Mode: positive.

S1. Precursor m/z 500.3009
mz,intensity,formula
57.070,13,C4H9+
74.097,100,C4H12N+
196.221,6,
217.785,23,
303.342,7,
Assignment: Ion formula probably C29H42NO6+. This scan alone may not settle the call. Observed at 645 s.

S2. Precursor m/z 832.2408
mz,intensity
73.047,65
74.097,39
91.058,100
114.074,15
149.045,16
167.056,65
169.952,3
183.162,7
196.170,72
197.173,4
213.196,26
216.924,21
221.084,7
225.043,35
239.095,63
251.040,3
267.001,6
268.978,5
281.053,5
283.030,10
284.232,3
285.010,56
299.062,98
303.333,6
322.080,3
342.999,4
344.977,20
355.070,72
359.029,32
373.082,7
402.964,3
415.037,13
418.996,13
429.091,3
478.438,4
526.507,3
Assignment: Reads as siloxane background ion. Observed at 671 s.

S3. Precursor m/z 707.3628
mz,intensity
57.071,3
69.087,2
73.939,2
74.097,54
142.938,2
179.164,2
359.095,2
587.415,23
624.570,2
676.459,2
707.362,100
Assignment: By mass alone: 74.097 C4H12N+, 57.071 C4H9+. Observed at 673 s.

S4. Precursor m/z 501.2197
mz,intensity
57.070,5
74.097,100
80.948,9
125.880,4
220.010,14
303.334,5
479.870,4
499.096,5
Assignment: By mass alone: 74.097 C4H12N+, 57.070 C4H9+. Observed at 676 s.

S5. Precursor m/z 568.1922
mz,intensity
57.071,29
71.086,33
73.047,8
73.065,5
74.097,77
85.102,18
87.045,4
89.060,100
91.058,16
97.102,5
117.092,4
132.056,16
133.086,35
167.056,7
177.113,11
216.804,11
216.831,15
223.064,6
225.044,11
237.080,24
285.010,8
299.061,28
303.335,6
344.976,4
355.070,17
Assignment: By mass alone: 133.086 C6H13O3+, 89.060 C4H9O2+, 85.102 C6H13+, 74.097 C4H12N+, 73.065 C4H9O+, 71.086 C5H11+. Observed at 680 s.

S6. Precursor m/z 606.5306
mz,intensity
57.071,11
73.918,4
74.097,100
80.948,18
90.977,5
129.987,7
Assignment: Formula candidates: C34H72NO7+ (54% of fragment height). By mass alone: 74.097 C4H12N+, 57.071 C4H9+. Observed at 684 s.

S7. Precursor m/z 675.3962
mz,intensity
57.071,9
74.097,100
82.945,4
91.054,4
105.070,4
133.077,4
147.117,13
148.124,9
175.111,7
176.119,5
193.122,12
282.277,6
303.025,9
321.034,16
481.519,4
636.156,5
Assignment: By mass alone: 147.117 C11H15+, 74.097 C4H12N+, 57.071 C4H9+. Observed at 695 s.

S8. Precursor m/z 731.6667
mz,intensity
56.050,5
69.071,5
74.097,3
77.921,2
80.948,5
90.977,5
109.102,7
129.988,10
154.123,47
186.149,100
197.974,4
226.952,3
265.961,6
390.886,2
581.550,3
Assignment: Formula candidates: C46H87N2O4+ (44% of fragment height). By mass alone: 154.123 C9H16NO+, 109.102 C8H13+. Observed at 702 s.

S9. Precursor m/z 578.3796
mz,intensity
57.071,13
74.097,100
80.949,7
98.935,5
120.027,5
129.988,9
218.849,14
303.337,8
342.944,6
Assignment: Formula candidates: C27H58NNaO8P+ (40% of fragment height). Top candidate: [M+Na]+ of C27H58NO8P. Assuming C27H58NNaO8P+: fragment formulas: 74.097 C4H12N+, 57.071 C4H9+. Observed at 702 s.

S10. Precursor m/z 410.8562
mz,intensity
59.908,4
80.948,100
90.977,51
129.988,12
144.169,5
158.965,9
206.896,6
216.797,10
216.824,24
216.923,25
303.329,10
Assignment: Reads as inorganic or metal-containing ion. Observed at 704 s.

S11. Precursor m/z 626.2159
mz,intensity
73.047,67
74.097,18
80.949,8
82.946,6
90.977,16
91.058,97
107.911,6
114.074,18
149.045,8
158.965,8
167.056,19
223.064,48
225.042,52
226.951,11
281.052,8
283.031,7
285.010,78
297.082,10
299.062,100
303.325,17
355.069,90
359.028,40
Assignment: Reads as siloxane background ion. Observed at 740 s.

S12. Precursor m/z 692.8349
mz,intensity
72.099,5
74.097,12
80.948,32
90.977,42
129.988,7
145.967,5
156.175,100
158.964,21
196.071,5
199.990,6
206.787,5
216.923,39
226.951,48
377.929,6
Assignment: Reads as inorganic or metal-containing ion. Observed at 741 s.

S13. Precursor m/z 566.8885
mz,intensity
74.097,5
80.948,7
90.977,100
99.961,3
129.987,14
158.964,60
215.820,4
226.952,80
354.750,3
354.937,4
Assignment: Reads as inorganic or metal-containing ion. Observed at 750 s.

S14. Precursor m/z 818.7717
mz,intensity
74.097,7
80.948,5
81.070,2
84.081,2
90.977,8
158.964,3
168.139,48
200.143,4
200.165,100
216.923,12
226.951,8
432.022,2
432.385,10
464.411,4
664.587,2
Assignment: By mass alone: 168.139 C10H18NO+, 74.097 C4H12N+. Observed at 766 s.

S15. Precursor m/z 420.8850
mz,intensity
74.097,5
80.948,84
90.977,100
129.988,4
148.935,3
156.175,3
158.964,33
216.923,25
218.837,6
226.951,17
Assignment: Reads as inorganic or metal-containing ion. Observed at 786 s.

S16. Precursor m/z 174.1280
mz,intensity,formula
73.029,8,
84.081,2,C5H10N+ loss of C7H6
101.025,2,
102.092,10,
118.065,7,C8H8N+ loss of C4H8
131.073,1,
132.081,22,C9H10N+ loss of C3H6
144.081,3,C10H10N+ loss of C2H6
145.089,5,C10H11N+•
146.097,3,C10H12N+ loss of C2H4
158.097,3,C11H12N+ loss of CH4
159.105,7,C11H13N+•
174.128,100,C12H16N+ precursor
Assignment: Likely 2,2,4-Trimethyl-1,2-dihydroquinoline, CC1=CC(C)(C)Nc2ccccc21 (C12H15N, [M+H]+). Observed at 811 s.
Structure candidates for C12H15N [M+H]+, most likely first: 2,2,4-Trimethyl-1,2-dihydroquinoline, CC1=CC(C)(C)Nc2ccccc21, p=0.76; something else, p=0.24

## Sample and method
Source given for the study: environmental samples
Acquired on: Q Exactive HF
Preparation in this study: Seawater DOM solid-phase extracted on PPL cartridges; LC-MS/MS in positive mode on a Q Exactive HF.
Material: seawater dissolved organic matter
Extract: PPL solid-phase extraction
Method: LC-MS/MS positive mode, Q Exactive HF
Setting: incubation experiment E2
Project: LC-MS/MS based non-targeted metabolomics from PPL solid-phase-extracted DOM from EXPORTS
Keywords: DOM, LC-MS/MS
Accession: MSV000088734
